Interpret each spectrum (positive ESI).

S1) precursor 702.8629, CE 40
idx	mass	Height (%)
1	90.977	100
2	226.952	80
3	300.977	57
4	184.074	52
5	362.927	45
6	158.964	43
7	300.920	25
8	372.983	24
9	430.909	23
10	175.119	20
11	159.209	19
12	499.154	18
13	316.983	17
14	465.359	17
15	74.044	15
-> Probably not a sample metabolite as such: salt cluster ion, C10O10F15Na6+. A better scan would help confirm this. RT = 620 s

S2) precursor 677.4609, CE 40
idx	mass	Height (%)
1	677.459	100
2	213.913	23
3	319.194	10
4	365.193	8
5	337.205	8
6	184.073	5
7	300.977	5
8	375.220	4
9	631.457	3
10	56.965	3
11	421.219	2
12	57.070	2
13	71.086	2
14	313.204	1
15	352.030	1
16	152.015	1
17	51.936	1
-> Precursor loses CH2O2 to 631.457. Low-mass fragments fit 71.086 C5H11+, 57.070 C4H9+. Formula: undetermined. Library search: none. RT = 620 s

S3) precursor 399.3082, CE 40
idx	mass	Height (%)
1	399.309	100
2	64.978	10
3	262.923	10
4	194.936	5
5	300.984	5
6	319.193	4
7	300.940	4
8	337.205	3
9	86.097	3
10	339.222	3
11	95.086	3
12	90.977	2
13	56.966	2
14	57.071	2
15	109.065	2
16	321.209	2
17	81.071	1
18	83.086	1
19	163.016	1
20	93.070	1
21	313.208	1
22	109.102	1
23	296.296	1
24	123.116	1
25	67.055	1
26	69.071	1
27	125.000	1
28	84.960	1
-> Low-mass fragments fit 123.116 C9H15+, 109.102 C8H13+, 109.065 C7H9O+, 95.086 C7H11+, 93.070 C7H9+, 86.097 C5H12N+, 83.086 C6H11+, 81.071 C6H9+, 69.071 C5H9+, 67.055 C5H7+, 57.071 C4H9+. Formula: undetermined. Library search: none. RT = 620 s

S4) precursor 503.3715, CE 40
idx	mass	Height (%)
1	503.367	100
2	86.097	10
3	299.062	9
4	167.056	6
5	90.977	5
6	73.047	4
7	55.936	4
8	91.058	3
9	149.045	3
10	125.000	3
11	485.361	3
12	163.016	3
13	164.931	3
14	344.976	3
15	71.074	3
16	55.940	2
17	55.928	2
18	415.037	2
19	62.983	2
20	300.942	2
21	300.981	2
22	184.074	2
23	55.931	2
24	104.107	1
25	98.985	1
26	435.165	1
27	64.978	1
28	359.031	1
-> Precursor loses H2O to 485.361. Low-mass fragments fit 104.107 C5H14NO+, 86.097 C5H12N+. Formula: undetermined. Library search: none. The spectrum may be mixed. RT = 621 s

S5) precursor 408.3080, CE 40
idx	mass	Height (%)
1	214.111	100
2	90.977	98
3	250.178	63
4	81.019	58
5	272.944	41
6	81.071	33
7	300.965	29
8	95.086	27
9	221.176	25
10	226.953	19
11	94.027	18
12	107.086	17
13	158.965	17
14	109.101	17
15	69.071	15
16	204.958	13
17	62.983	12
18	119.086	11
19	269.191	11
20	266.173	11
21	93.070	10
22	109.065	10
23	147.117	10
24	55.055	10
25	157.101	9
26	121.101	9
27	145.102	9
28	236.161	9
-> Low-mass fragments fit 147.117 C11H15+, 145.102 C11H13+, 121.101 C9H13+, 119.086 C9H11+, 109.101 C8H13+, 109.065 C7H9O+, 107.086 C8H11+, 95.086 C7H11+, 93.070 C7H9+, 81.071 C6H9+, 69.071 C5H9+, 55.055 C4H7+. Formula: undetermined. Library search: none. RT = 621 s

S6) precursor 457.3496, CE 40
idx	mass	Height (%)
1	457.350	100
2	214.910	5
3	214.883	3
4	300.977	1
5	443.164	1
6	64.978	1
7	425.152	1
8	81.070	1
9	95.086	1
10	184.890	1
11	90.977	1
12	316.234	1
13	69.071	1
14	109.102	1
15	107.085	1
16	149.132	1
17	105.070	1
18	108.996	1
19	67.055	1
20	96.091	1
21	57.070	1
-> Low-mass fragments fit 149.132 C11H17+, 109.102 C8H13+, 107.085 C8H11+, 105.070 C8H9+, 95.086 C7H11+, 81.070 C6H9+, 69.071 C5H9+, 67.055 C5H7+, 57.070 C4H9+. Formula: undetermined. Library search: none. RT = 621 s

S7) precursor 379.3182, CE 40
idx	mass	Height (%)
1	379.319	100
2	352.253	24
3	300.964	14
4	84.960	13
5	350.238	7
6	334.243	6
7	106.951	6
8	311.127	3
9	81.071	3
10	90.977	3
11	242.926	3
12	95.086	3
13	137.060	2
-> Low-mass fragments fit 95.086 C7H11+, 81.071 C6H9+. Formula: undetermined. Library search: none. RT = 621 s

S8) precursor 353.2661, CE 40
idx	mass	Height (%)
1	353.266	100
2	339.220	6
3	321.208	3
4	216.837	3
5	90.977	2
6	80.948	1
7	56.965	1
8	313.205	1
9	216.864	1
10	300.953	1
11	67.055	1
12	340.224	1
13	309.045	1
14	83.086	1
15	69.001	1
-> Ion formula probably C19H38NaO4+. A better scan would help confirm this. RT = 622 s

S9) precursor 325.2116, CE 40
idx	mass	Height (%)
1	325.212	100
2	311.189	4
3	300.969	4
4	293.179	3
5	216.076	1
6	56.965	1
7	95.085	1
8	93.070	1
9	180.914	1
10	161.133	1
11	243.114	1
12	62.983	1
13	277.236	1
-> Low-mass fragments fit 161.133 C12H17+, 95.085 C7H11+, 93.070 C7H9+. Formula: undetermined. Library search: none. RT = 622 s

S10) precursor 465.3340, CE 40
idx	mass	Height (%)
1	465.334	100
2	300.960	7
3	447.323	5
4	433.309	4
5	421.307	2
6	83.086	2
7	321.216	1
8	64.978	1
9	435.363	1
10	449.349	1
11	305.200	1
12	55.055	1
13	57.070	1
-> Ion formula probably C29H46NaO3+. This ion alone may not settle the call. RT = 622 s.
Peaks:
  465.334 precursor
  447.323 C29H44NaO2+ loss of H2O
  433.309 C28H42NaO2+ loss of CH4O
  421.307 C27H42NaO2+ loss of C2H4O
  83.086 C6H11+
  57.070 C4H9+
  55.055 C4H7+

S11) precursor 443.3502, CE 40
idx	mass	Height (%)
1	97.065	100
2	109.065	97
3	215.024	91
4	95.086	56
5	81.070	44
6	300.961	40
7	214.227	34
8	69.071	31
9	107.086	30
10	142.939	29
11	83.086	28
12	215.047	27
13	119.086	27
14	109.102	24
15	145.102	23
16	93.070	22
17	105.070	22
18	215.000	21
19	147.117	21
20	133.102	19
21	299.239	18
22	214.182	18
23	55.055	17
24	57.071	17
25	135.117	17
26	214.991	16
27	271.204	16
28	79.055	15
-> Ion formula probably C29H47O3+. A better scan would help confirm this. RT = 623 s.
Peaks:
  299.239 C21H31O+ loss of C8H16O2
  147.117 C11H15+
  145.102 C11H13+
  135.117 C10H15+
  133.102 C10H13+
  119.086 C9H11+
  109.102 C8H13+
  109.065 C7H9O+
  107.086 C8H11+
  105.070 C8H9+
  97.065 C6H9O+
  95.086 C7H11+
  93.070 C7H9+
  83.086 C6H11+
  81.070 C6H9+
  79.055 C6H7+
  69.071 C5H9+
  57.071 C4H9+
  55.055 C4H7+
Possible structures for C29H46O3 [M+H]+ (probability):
  0.18 Testosterone decanoate, CCCCCCCCCC(=O)OC1CCC2C3CCC4=CC(=O)CCC4(C)C3CCC12C
  0.08 CCC(CCC(C)C1CCC2C3CCC4=CC(=O)CCC4(C)C3CCC12C)C(C)C(=O)O
  0.05 CC(C)CCCCCCC(=O)OC1CCC2C3CCC4=CC(=O)CCC4(C)C3CCC12C
  0.05 CCCCCCCC(C)C(=O)OC1CCC2C3CCC4=CC(=O)CCC4(C)C3CCC12C
  0.04 CCCCCCC(C)CC(=O)OC1CCC2C3CCC4=CC(=O)CCC4(C)C3CCC12C
  0.60 not listed

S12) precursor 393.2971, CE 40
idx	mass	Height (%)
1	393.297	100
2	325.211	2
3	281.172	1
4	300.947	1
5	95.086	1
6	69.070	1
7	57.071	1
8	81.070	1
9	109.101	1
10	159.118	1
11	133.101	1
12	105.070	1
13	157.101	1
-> Ion C22H42NaO4+, likely [M+Na]+ of C22H42O4; structure open. Likely class: Fatty Acyls. A better scan would help confirm this. RT = 624 s.
Peaks:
  393.297 precursor
  281.172 C14H26NaO4+ loss of C8H16
  159.118 C12H15+
  157.101 C12H13+
  133.101 C10H13+
  109.101 C8H13+
  105.070 C8H9+
  95.086 C7H11+
  81.070 C6H9+
  69.070 C5H9+
  57.071 C4H9+
Possible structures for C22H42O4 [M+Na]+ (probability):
  0.18 Dioctyl adipate, CCCCCCCCOC(=O)CCCCC(=O)OCCCCCCCC
  0.05 Di(2-ethylhexyl) adipate, CCCCC(CC)COC(=O)CCCCC(=O)OCC(CC)CCCC
  0.03 bis(6-methylheptyl) hexanedioate, CC(C)CCCCCOC(=O)CCCCC(=O)OCCCCCC(C)C
  0.74 not listed

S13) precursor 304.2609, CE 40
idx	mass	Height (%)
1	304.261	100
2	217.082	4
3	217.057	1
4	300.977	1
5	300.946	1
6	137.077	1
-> Ion formula probably C18H35NNaO+. May be an in-source fragment. RT = 624 s

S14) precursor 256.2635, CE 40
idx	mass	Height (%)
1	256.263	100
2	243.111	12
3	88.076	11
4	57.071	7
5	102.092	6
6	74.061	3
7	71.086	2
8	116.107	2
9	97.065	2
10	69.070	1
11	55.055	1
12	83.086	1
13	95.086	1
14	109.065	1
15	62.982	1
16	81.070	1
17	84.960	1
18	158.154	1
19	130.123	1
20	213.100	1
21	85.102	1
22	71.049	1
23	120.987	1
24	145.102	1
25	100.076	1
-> [M+H]+ of C16H33NO; probably Palmitamide, CCCCCCCCCCCCCCCC(N)=O or a near isomer. Likely class: Fatty Acyls. RT = 624 s.
Peaks:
  256.263 precursor
  158.154 C9H20NO+ loss of C7H14
  130.123 C7H16NO+ loss of C9H18
  116.107 C6H14NO+ loss of C10H20
  102.092 C5H12NO+ loss of C11H22
  100.076 C5H10NO+ loss of C11H24
  97.065 C6H9O+ loss of C10H25N
  95.086 C7H11+ loss of C9H23NO
  88.076 C4H10NO+ loss of C12H24
  85.102 C6H13+ loss of C10H21NO
  83.086 C6H11+ loss of C10H23NO
  81.070 C6H9+ loss of C10H25NO
  74.061 C3H8NO+ loss of C13H26
  71.086 C5H11+ loss of C11H23NO
  71.049 C4H7O+ loss of C12H27N
  69.070 C5H9+ loss of C11H25NO
  57.071 C4H9+ loss of C12H25NO
  55.055 C4H7+
Possible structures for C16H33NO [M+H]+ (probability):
  0.84 Palmitamide, CCCCCCCCCCCCCCCC(N)=O
  0.16 not listed

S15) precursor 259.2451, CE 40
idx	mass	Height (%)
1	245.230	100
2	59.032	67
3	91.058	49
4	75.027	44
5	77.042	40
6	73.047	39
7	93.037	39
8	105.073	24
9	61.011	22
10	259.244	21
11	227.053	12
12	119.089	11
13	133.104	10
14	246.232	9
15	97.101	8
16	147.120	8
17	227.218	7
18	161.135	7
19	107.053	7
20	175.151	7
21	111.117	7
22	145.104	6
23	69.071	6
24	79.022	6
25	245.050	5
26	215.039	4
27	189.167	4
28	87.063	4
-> Formula: undetermined. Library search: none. RT = 625 s

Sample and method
Source: Triticum aestivum
Mass spectrometer: Thermo Q Exactive HF-X Orbitrap
Material: grain
Method: positive polarity, C18
Extract: 80% methanol
Strain: Zhengmai 7698
Run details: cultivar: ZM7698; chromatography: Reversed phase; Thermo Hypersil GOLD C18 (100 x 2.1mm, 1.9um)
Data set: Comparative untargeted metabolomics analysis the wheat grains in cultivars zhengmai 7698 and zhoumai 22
